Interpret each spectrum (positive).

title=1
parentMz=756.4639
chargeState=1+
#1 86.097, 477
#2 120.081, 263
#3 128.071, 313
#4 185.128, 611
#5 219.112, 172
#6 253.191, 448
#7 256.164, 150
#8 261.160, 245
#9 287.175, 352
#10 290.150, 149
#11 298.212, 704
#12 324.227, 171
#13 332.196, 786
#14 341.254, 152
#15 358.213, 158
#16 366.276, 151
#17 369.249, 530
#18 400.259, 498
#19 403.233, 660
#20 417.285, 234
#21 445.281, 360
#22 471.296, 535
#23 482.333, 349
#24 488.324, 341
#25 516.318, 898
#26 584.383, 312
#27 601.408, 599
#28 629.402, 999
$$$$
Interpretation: Ion C39H62N7O8+, likely [M+H]+ of C39H61N7O8; structure open. Confidence 0.81. RT 370 s.

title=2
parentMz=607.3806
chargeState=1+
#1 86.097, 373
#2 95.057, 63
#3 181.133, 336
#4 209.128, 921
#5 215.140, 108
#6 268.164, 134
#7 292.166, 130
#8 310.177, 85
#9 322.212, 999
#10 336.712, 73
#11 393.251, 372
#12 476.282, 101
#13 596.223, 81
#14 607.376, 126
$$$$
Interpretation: Best ion formula, uncertain: C30H51N6O7+. Confidence 0.68. RT 372 s.
Chance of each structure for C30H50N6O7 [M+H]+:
fusahexin, CC(C)CC1NC(=O)C(C)NC(=O)C(CC(C)C)NC(=O)C(CC(C)C)NC(=O)C2CCC3OC(C)C(NC1=O)C(=O)N32, p=0.10
CCC(C)C1NC(=O)C2CC=CN2C(=O)C(C(C)O)NC(=O)C(CC(C)C)NC(=O)C(C)NC(=O)C(CC(C)C)NC1=O (in silico), p=0.07
something else, p=0.83

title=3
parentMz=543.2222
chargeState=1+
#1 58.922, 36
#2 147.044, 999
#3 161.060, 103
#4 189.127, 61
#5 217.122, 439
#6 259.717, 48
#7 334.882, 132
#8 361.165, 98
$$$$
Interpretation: Best ion formula, uncertain: C29H35O10+. Confidence 0.58. RT 374 s.
Chance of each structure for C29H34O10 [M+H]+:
Cc1cc2c(c(C)c1CCO)C(=O)C(C)C2OC1OC(CO)C(OC(=O)C=Cc2ccc(O)cc2)C(O)C1O, p=0.18
Cc1cc2c(c(C)c1CCO)C(=O)C(C)C2OC1OC(COC(=O)C=Cc2ccc(O)cc2)C(O)C(O)C1O, p=0.11
something else, p=0.71

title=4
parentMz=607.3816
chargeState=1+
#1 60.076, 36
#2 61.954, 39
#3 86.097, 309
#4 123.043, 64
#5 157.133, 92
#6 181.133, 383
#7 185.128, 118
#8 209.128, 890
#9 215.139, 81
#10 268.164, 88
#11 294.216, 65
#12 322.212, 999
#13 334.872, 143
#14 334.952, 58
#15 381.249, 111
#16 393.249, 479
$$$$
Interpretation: Best ion formula, uncertain: C30H51N6O7+. Confidence 0.68. RT 375 s.
Chance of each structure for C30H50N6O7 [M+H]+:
fusahexin, CC(C)CC1NC(=O)C(C)NC(=O)C(CC(C)C)NC(=O)C(CC(C)C)NC(=O)C2CCC3OC(C)C(NC1=O)C(=O)N32, p=0.10
CCC(C)C1NC(=O)C2CC=CN2C(=O)C(C(C)O)NC(=O)C(CC(C)C)NC(=O)C(C)NC(=O)C(CC(C)C)NC1=O (in silico), p=0.07
something else, p=0.83

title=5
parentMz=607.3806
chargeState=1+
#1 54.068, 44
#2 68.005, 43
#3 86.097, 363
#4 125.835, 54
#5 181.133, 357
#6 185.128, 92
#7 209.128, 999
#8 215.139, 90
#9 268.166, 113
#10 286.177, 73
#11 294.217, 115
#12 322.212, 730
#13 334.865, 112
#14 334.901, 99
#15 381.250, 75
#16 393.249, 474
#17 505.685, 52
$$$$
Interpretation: Best ion formula, uncertain: C30H51N6O7+. Confidence 0.68. RT 376 s.
Chance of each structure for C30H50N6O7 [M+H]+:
fusahexin, CC(C)CC1NC(=O)C(C)NC(=O)C(CC(C)C)NC(=O)C(CC(C)C)NC(=O)C2CCC3OC(C)C(NC1=O)C(=O)N32, p=0.10
CCC(C)C1NC(=O)C2CC=CN2C(=O)C(C(C)O)NC(=O)C(CC(C)C)NC(=O)C(C)NC(=O)C(CC(C)C)NC1=O (in silico), p=0.07
something else, p=0.83

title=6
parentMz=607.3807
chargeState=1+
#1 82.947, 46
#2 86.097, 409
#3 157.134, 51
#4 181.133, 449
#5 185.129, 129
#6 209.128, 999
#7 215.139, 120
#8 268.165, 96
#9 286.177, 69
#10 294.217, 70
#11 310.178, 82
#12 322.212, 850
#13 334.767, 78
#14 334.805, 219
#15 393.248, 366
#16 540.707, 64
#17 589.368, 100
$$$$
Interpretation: Peaks explained: 322.212 C17H28N3O3+, 209.128 C11H17N2O2+, 181.133 C10H17N2O+, 86.097 C5H12N+. Best ion formula, uncertain: C30H51N6O7+. Confidence 0.68. RT 377 s.
Chance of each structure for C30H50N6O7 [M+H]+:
fusahexin, CC(C)CC1NC(=O)C(C)NC(=O)C(CC(C)C)NC(=O)C(CC(C)C)NC(=O)C2CCC3OC(C)C(NC1=O)C(=O)N32, p=0.10
CCC(C)C1NC(=O)C2CC=CN2C(=O)C(C(C)O)NC(=O)C(CC(C)C)NC(=O)C(C)NC(=O)C(CC(C)C)NC1=O (in silico), p=0.07
something else, p=0.83

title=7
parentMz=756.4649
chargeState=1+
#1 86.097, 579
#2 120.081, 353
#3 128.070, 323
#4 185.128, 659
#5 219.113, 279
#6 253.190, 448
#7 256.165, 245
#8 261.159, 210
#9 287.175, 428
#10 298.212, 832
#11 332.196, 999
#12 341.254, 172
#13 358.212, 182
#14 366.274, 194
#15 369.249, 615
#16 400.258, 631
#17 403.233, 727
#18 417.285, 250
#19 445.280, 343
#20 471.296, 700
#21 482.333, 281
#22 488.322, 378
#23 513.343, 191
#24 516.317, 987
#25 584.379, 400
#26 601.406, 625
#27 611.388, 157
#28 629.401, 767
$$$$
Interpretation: Ion C39H62N7O8+, likely [M+H]+ of C39H61N7O8; structure open. Confidence 0.81. RT 380 s.

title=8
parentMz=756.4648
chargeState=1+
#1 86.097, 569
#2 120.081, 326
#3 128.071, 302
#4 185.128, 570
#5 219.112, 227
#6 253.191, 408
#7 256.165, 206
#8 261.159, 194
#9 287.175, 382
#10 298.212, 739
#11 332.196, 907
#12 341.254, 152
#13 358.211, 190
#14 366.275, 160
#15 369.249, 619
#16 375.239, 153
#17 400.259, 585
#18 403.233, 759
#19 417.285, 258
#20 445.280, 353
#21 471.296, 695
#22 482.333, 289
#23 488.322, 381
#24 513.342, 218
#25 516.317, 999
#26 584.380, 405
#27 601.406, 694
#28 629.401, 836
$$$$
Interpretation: Ion C39H62N7O8+, likely [M+H]+ of C39H61N7O8; structure open. Confidence 0.81. RT 380 s.

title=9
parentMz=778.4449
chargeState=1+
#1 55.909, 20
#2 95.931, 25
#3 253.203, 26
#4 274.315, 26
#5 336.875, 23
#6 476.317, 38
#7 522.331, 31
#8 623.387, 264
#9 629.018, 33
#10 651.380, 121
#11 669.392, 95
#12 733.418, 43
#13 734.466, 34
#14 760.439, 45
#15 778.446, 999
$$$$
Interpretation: Ion C39H61N7NaO8+, likely [M+Na]+ of C39H61N7O8; structure open. Another ion of the same compound would help confirm this. Confidence 0.74. RT 381 s.

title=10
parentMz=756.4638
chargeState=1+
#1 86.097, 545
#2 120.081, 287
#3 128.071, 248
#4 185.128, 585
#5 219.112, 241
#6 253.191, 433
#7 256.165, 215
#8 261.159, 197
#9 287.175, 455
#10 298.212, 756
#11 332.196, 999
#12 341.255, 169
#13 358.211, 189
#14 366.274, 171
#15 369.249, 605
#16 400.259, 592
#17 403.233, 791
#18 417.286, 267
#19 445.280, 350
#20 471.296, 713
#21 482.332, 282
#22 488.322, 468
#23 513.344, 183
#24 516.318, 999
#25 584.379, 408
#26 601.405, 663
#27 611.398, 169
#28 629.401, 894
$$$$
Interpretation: Ion C39H62N7O8+, likely [M+H]+ of C39H61N7O8; structure open. Confidence 0.81. RT 381 s.

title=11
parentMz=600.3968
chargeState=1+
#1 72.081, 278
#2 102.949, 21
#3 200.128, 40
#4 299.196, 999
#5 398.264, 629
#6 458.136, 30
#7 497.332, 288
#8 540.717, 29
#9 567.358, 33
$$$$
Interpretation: By mass alone: 72.081 C4H10N+. No formula scored well. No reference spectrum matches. RT 384 s.

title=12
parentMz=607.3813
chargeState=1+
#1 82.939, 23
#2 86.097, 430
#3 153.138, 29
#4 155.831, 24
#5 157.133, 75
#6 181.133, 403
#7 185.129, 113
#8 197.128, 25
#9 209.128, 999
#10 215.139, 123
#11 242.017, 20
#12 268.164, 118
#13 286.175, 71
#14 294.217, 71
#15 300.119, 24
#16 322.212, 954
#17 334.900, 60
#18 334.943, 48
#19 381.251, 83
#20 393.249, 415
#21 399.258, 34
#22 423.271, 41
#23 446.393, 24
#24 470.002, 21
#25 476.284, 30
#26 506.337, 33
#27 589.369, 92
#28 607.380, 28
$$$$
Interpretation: Best ion formula, uncertain: C30H51N6O7+. Confidence 0.68. RT 388 s.
Chance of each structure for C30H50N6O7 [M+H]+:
fusahexin, CC(C)CC1NC(=O)C(C)NC(=O)C(CC(C)C)NC(=O)C(CC(C)C)NC(=O)C2CCC3OC(C)C(NC1=O)C(=O)N32, p=0.10
CCC(C)C1NC(=O)C2CC=CN2C(=O)C(C(C)O)NC(=O)C(CC(C)C)NC(=O)C(C)NC(=O)C(CC(C)C)NC1=O (in silico), p=0.07
something else, p=0.83

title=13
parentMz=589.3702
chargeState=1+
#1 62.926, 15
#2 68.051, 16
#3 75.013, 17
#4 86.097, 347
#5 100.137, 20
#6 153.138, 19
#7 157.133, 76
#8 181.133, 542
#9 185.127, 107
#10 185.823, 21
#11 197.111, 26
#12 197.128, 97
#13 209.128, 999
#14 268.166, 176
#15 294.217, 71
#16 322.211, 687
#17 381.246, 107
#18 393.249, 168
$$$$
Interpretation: Best ion formula, uncertain: C30H49N6O6+. Confidence 0.51. RT 388 s.

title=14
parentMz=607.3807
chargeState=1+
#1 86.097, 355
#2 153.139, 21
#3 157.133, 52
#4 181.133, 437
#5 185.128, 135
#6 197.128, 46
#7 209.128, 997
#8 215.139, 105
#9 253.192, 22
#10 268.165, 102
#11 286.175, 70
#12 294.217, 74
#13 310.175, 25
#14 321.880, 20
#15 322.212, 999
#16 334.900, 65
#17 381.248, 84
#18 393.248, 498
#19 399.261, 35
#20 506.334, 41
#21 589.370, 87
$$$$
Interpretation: Fragments: 393.248 C20H33N4O4+, 322.212 C17H28N3O3+, 209.128 C11H17N2O2+, 181.133 C10H17N2O+. Best ion formula, uncertain: C30H51N6O7+. Confidence 0.68. RT 388 s.
Chance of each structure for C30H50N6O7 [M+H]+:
fusahexin, CC(C)CC1NC(=O)C(C)NC(=O)C(CC(C)C)NC(=O)C(CC(C)C)NC(=O)C2CCC3OC(C)C(NC1=O)C(=O)N32, p=0.10
CCC(C)C1NC(=O)C2CC=CN2C(=O)C(C(C)O)NC(=O)C(CC(C)C)NC(=O)C(C)NC(=O)C(CC(C)C)NC1=O (in silico), p=0.07
something else, p=0.83

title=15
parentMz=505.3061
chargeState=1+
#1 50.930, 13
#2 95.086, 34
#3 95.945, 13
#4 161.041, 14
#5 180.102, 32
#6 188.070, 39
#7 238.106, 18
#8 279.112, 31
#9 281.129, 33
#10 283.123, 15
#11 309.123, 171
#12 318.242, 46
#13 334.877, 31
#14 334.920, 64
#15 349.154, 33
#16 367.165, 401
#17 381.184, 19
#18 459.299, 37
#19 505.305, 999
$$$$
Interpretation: Best ion formula, uncertain: C31H41N2O4+. Confidence 0.83. RT 391 s.

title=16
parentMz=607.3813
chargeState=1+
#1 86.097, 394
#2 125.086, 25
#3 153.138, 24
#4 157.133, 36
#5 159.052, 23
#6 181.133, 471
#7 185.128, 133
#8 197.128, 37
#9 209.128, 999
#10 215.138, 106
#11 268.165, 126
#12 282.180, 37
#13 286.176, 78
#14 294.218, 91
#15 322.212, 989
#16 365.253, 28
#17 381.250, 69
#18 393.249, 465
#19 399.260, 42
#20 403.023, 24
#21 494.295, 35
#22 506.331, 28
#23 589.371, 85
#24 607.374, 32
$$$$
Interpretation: Best ion formula, uncertain: C30H51N6O7+. Confidence 0.68. RT 392 s.
Chance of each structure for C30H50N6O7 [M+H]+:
fusahexin, CC(C)CC1NC(=O)C(C)NC(=O)C(CC(C)C)NC(=O)C(CC(C)C)NC(=O)C2CCC3OC(C)C(NC1=O)C(=O)N32, p=0.10
CCC(C)C1NC(=O)C2CC=CN2C(=O)C(C(C)O)NC(=O)C(CC(C)C)NC(=O)C(C)NC(=O)C(CC(C)C)NC1=O (in silico), p=0.07
something else, p=0.83

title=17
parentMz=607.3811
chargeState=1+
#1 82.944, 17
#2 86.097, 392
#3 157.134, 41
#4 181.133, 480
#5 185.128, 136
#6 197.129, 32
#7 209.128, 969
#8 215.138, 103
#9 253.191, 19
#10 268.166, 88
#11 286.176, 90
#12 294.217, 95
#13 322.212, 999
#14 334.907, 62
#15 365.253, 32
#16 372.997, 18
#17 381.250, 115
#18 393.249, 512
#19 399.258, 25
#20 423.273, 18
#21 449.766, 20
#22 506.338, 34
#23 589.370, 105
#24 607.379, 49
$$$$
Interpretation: Losses from the precursor: H2O to 589.370. Best ion formula, uncertain: C30H51N6O7+. Confidence 0.68. RT 393 s.
Chance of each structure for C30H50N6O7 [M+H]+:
fusahexin, CC(C)CC1NC(=O)C(C)NC(=O)C(CC(C)C)NC(=O)C(CC(C)C)NC(=O)C2CCC3OC(C)C(NC1=O)C(=O)N32, p=0.10
CCC(C)C1NC(=O)C2CC=CN2C(=O)C(C(C)O)NC(=O)C(CC(C)C)NC(=O)C(C)NC(=O)C(CC(C)C)NC1=O (in silico), p=0.07
something else, p=0.83

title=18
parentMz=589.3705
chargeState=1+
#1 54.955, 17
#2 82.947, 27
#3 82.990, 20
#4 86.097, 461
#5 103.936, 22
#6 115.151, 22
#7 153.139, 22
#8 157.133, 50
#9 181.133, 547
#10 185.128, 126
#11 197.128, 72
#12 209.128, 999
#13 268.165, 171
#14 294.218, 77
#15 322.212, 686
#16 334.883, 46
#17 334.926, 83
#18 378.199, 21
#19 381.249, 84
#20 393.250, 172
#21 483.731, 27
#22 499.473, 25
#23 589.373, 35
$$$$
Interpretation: Best ion formula, uncertain: C30H49N6O6+. Confidence 0.51. RT 393 s.

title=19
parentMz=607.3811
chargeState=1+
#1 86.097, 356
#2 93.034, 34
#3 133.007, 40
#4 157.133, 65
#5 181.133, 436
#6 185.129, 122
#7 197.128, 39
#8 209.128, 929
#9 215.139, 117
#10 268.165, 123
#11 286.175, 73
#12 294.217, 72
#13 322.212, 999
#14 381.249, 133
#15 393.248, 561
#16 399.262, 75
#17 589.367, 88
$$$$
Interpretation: Assigned ions: 381.249 C19H33N4O4+, 322.212 C17H28N3O3+, 268.165 C13H22N3O3+, 209.128 C11H17N2O2+, 181.133 C10H17N2O+, 86.097 C5H12N+. Best ion formula, uncertain: C30H51N6O7+. Confidence 0.68. RT 393 s.
Chance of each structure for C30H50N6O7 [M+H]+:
fusahexin, CC(C)CC1NC(=O)C(C)NC(=O)C(CC(C)C)NC(=O)C(CC(C)C)NC(=O)C2CCC3OC(C)C(NC1=O)C(=O)N32, p=0.10
CCC(C)C1NC(=O)C2CC=CN2C(=O)C(C(C)O)NC(=O)C(CC(C)C)NC(=O)C(C)NC(=O)C(CC(C)C)NC1=O (in silico), p=0.07
something else, p=0.83

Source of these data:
Species: Thuja occidentalis
Mass spectrometer: Orbitrap Fusion
Setting: botanical garden, adult live plants
Material: flower
Data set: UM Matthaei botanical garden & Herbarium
